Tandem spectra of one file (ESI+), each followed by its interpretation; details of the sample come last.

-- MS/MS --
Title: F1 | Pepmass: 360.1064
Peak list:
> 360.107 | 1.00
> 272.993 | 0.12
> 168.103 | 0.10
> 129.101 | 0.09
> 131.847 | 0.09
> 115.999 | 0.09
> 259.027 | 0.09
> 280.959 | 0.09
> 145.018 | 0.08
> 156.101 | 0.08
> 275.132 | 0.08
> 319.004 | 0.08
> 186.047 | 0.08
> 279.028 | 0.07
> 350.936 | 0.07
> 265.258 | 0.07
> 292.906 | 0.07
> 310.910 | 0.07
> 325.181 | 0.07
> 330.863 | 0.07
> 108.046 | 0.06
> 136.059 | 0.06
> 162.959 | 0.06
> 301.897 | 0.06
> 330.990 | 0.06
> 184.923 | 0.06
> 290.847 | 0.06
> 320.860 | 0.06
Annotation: Ion formula probably C16H19NNaO7+. Another ion of the same compound would help confirm this. Eluted at 68 s.

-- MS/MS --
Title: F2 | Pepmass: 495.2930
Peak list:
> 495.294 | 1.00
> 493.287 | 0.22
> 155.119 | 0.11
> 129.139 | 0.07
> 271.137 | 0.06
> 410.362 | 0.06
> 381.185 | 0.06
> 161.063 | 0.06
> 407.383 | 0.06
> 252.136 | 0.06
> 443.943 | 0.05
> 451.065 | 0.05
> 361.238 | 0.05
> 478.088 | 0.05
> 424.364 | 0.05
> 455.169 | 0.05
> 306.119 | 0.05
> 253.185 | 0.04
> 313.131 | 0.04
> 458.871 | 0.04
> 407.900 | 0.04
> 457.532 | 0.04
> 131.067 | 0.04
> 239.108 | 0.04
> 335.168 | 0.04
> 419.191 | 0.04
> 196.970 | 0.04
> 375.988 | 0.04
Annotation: Small ions: 155.119 C8H15N2O+, 129.139 C7H17N2+. Eluted at 103 s.

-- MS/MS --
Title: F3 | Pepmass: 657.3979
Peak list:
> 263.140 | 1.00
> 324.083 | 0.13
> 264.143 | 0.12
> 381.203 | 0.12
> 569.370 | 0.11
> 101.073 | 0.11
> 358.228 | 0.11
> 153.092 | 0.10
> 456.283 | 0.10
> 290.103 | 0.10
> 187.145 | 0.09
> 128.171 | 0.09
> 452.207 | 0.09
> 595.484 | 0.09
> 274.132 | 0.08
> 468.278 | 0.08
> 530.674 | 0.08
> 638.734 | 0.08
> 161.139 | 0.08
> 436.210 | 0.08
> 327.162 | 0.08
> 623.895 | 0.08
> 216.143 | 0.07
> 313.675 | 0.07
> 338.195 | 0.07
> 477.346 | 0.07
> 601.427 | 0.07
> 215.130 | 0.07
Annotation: Ranked ion formulas (unconfirmed): C33H57N2O11+ (score 0.11, explains 74%). Eluted at 250 s.

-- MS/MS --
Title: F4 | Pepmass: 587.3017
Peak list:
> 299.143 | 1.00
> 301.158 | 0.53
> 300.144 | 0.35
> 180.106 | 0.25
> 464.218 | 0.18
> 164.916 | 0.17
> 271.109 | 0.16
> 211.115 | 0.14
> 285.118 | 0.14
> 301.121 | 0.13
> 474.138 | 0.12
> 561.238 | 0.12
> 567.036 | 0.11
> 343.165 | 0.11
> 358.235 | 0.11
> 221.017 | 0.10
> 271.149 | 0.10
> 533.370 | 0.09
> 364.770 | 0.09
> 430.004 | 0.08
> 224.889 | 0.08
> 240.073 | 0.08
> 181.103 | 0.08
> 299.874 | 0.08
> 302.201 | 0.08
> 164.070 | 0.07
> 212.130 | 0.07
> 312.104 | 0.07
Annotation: Ranked ion formulas (unconfirmed): C29H48O10P+ (score 0.17, explains 68%). Eluted at 350 s.

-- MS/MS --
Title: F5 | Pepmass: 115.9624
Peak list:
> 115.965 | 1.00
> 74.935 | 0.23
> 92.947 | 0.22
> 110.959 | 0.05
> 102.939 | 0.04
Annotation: Reads as inorganic or metal-containing ion. Eluted at 503 s.

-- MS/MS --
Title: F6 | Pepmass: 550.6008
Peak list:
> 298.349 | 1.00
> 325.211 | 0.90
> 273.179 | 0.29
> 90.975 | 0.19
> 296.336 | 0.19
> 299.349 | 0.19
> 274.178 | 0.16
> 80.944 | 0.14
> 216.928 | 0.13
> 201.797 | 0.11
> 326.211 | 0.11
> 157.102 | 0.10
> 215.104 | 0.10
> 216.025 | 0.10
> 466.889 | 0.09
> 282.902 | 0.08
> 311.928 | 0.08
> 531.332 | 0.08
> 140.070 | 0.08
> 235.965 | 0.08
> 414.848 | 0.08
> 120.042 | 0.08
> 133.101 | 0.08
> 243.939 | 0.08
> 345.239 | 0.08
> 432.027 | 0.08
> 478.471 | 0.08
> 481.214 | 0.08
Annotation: Small ions: 157.102 C12H13+, 133.101 C10H13+. Eluted at 578 s.

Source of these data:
Source: Homo sapiens
MS platform: impact
Clinical group: healthy
Extract: ethanol-water (9:1)
Time: day 0
Material: feces
Method: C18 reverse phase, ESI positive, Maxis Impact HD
Title: Malawi Legume Study
